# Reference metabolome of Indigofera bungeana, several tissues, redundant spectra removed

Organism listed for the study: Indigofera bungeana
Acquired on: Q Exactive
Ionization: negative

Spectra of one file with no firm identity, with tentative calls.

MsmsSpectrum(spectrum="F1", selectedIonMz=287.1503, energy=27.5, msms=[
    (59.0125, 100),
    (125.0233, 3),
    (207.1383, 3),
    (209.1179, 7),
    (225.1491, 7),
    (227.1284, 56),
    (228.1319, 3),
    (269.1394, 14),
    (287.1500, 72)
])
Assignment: Ion formula C14H23O6-; adduct and structure open.

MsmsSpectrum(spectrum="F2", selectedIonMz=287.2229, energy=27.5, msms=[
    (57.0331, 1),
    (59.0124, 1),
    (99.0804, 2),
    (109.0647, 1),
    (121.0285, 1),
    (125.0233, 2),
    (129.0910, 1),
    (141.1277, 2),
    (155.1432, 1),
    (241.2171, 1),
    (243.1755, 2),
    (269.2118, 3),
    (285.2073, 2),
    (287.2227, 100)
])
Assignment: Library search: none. No formula scored well. Mass differences fit H2O to 269.2118, CH2O2 to 241.2171.

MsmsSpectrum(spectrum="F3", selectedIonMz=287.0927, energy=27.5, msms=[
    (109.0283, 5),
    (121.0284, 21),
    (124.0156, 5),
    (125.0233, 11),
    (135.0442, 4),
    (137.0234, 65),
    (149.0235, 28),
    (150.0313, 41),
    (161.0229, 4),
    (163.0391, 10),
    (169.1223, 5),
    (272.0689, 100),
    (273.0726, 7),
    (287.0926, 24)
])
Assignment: Ion C16H15O5-, likely [M-H]- of C16H16O5; structure open.

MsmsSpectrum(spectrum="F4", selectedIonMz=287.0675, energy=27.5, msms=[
    (125.0233, 3),
    (132.0451, 2),
    (140.8178, 2),
    (155.0605, 1),
    (157.0760, 5),
    (173.0344, 7),
    (181.0776, 1),
    (183.0556, 20, "C11H7N2O-"),
    (199.0871, 2),
    (215.0457, 52, "C11H7N2O3- (loss of C3H4O2)"),
    (216.0486, 3),
    (243.0767, 4, "C13H11N2O3- (loss of CO2)"),
    (259.0617, 2),
    (287.0675, 100, "C14H11N2O5- precursor")
])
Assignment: Best ion formula, uncertain: C14H11N2O5-.

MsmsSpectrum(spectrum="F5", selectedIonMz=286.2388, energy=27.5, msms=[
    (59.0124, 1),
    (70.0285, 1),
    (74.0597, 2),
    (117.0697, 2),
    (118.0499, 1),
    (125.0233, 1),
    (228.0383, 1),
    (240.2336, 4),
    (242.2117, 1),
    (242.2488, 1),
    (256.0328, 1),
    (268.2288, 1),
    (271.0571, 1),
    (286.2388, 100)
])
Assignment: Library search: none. No formula scored well. Mass differences fit H2O to 268.2288, CO2 to 242.2488, CH2O2 to 240.2336.

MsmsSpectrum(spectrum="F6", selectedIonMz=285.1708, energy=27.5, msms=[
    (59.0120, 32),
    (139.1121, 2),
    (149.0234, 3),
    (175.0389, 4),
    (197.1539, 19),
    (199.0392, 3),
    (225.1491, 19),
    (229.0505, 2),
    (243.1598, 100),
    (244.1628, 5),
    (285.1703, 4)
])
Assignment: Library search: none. No formula scored well. Mass differences fit C2H2O to 243.1598, C2H4O2 to 225.1491.

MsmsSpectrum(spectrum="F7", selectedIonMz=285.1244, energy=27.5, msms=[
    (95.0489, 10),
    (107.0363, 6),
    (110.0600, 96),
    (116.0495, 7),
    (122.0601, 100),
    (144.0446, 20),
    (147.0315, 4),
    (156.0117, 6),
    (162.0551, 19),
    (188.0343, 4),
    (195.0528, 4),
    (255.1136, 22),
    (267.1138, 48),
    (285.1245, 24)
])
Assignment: Best ion formula, uncertain: C16H17N2O3-.

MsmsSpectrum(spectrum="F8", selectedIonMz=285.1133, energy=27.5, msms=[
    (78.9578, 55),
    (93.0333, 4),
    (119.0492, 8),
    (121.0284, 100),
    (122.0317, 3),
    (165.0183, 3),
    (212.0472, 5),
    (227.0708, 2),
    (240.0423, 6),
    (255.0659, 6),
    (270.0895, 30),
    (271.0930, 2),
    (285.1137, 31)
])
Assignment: Ion C17H17O4-, likely [M-H]- of C17H18O4; structure open.

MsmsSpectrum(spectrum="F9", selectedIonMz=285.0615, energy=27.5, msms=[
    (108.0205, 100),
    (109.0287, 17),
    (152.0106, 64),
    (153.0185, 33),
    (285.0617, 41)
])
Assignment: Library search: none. No formula scored well. Mass differences fit C5H8O4 to 153.0185, C6H8O6 to 109.0287. Low-mass fragments fit 108.0205 C4H2N3O-.

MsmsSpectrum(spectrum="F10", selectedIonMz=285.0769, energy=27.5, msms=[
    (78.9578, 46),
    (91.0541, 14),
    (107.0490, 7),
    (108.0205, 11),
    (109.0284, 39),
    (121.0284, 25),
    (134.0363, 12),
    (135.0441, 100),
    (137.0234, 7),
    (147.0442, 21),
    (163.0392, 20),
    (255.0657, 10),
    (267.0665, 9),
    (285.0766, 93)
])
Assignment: Ion formula C16H13O5-; adduct and structure open.

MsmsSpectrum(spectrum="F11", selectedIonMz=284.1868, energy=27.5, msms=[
    (58.0286, 3),
    (121.0282, 2),
    (153.0184, 2),
    (240.1963, 4, "C14H26NO2- (loss of CO2)"),
    (242.1759, 100, "C13H24NO3- (loss of C2H2O)"),
    (243.1793, 7),
    (284.1868, 80, "C15H26NO4- precursor")
])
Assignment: Ion C15H26NO4-, likely [M-H]- of C15H27NO4; structure open. Likely class: Carboxylic acids and derivatives.
Candidates for C15H27NO4 [M-H]-, with the chance of each: 11% 5-acetamido-7-methyl-2-(2-methylpropyl)-4-oxooctanoic acid, CC(=O)NC(CC(C)C)C(=O)CC(CC(C)C)C(=O)O; 89% other

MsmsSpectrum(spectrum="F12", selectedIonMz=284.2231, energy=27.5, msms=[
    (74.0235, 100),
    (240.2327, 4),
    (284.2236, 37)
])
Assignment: Ion formula C16H30NO3-; adduct and structure open.

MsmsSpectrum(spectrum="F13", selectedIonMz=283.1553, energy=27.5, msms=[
    (57.0332, 6),
    (59.0125, 23),
    (83.0489, 7),
    (97.0648, 4),
    (123.0806, 2),
    (163.1119, 9),
    (179.1436, 3),
    (195.1384, 23, "C12H19O2- (loss of C3H4O3)"),
    (223.1334, 18, "C13H19O3- (loss of C2H4O2)"),
    (227.0343, 2),
    (241.1441, 100, "C13H21O4- (loss of C2H2O)"),
    (242.1475, 7),
    (255.0298, 5),
    (283.1541, 3, "C15H23O5- precursor")
])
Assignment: Best ion formula, uncertain: C15H23O5-. The call may need more than this one scan.

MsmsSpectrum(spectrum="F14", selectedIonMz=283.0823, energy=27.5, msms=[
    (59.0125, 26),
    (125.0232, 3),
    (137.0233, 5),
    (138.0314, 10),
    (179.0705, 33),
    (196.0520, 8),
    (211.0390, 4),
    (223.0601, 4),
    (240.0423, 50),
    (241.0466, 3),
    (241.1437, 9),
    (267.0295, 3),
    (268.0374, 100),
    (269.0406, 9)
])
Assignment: Best ion formula, uncertain: C13H15O7-.

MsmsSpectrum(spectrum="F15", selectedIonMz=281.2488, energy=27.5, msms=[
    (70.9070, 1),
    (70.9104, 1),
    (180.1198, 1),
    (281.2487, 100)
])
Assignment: Ion C18H33O2-, likely [M-H]- of C18H34O2; structure open.

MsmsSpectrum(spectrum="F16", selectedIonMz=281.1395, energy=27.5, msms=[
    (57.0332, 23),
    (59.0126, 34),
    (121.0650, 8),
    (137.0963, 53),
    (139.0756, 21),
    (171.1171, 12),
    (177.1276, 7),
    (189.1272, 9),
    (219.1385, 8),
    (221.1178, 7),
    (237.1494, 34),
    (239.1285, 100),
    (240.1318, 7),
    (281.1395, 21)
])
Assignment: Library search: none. No formula scored well. Mass differences fit C2H2O to 239.1285, CO2 to 237.1494.

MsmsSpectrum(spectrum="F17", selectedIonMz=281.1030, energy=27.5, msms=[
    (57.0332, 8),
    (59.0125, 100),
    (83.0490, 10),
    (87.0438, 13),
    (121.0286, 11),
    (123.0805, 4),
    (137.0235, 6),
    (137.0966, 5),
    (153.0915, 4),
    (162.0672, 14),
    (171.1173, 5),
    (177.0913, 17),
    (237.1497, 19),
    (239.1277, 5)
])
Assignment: Ion formula C14H17O6-; adduct and structure open.

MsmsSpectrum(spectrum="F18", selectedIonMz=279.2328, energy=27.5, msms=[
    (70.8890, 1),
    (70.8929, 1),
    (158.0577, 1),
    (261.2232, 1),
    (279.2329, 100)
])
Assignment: Ion C18H31O2-, likely [M-H]- of C18H32O2; structure open.

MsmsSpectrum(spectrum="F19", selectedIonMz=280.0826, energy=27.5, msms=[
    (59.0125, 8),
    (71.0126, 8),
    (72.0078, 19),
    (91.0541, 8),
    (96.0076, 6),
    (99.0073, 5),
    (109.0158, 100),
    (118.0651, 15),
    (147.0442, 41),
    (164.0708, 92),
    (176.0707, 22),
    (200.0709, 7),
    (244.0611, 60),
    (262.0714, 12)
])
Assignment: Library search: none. No formula scored well. Mass differences fit H2O to 262.0714, 2 H2O to 244.0611.

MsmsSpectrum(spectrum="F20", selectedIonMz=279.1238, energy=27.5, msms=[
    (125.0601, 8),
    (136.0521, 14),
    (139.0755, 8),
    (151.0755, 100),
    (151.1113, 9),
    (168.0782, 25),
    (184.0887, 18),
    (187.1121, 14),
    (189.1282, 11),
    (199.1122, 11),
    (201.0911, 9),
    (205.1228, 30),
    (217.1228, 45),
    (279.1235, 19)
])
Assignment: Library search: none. No formula scored well. Mass differences fit C2H2O3 to 205.1228.

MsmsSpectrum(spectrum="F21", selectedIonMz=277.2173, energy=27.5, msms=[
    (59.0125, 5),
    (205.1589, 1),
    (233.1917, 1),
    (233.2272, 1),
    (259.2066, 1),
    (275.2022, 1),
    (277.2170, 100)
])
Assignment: Ion formula C18H29O2-; adduct and structure open.

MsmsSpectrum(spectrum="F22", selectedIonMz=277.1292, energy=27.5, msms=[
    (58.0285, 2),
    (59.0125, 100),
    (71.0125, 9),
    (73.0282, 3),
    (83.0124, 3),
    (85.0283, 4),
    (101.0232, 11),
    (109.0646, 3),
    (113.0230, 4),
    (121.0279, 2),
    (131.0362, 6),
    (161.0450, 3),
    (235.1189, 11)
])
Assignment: Best ion formula, uncertain: C12H21O7-. The call may need more than this one scan.

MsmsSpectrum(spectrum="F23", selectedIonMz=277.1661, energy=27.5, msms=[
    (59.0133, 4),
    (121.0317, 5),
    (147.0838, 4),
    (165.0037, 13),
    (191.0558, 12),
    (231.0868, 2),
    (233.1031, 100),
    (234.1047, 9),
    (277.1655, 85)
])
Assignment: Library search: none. Formula candidates: C13H25O6-, score 0.56. The first would be C13H26O6 as [M-H]-. Under C13H25O6-: assigned ions: 233.1031 C10H17O6-, 191.0558 C7H11O6-.

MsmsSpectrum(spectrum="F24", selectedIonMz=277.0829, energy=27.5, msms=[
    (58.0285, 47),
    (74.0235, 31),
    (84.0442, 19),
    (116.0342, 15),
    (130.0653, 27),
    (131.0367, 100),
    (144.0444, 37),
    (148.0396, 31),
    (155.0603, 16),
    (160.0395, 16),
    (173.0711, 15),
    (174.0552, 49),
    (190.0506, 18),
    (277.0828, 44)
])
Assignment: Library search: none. No formula scored well. Mass differences fit C5H7NO3 to 148.0396.

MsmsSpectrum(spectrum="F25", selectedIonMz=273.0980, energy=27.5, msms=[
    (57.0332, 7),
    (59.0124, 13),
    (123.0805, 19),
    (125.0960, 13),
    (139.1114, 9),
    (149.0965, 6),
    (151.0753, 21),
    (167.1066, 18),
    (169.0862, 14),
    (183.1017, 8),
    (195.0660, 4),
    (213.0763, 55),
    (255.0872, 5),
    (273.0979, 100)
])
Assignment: Best ion formula, uncertain: C12H17O7-. The call may need more than this one scan.

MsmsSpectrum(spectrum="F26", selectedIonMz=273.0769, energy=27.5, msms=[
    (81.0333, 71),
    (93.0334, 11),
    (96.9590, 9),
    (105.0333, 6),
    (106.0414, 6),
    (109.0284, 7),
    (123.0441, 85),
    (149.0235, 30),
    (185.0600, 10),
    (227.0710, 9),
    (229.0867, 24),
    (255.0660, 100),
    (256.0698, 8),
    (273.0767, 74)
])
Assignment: Ion formula C15H13O5-; adduct and structure open.

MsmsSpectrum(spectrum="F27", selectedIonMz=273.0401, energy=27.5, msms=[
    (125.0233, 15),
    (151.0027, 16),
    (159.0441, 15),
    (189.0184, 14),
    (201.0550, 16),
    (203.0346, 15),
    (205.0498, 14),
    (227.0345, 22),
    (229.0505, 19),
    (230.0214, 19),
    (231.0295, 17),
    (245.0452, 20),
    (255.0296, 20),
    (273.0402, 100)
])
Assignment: Ion formula C14H9O6-; adduct and structure open.

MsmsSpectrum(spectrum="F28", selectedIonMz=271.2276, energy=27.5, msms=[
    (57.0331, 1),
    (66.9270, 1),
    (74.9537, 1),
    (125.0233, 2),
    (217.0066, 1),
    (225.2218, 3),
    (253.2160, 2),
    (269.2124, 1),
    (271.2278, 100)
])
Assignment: Best ion formula, uncertain: C16H31O3-. The call may need more than this one scan.

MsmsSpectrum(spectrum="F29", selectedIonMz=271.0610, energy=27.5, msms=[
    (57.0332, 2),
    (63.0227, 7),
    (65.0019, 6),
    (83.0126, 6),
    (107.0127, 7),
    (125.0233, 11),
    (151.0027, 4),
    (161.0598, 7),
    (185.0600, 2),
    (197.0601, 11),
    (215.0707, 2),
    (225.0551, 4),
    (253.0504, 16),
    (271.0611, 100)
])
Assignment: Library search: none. No formula scored well. Mass differences fit H2O to 253.0504, CH2O2 to 225.0551, C2H2O3 to 197.0601, C3H2O3 to 185.0600.
